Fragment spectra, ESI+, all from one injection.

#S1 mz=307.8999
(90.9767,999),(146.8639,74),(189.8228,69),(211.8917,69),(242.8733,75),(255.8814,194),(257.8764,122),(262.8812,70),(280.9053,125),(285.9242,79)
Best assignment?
Likely inorganic or metal-containing ion. Confidence 0.80. Elutes at 503 s.

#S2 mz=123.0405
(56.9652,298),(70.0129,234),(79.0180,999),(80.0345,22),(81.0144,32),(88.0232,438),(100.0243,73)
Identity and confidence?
Likely magnesium adduct ion: MgC4H7N2O+. This scan alone may not settle the call. Confidence 0.73. Elutes at 503 s.

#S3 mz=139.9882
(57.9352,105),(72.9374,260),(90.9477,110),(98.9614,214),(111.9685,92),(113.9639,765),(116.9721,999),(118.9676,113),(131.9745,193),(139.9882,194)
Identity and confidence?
Likely inorganic or metal-containing ion. Confidence 0.80. Elutes at 504 s.

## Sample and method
Source: Lactobacillus gasseri
Mass spectrometer: Q Exactive
Preparation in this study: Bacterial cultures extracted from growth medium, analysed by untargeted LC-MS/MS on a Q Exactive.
Treatment: no bile acids (control)
Time: 72 h
Strain: G000014425 | Lactobacillus gasseri MV-22
Material: bacterial culture
Data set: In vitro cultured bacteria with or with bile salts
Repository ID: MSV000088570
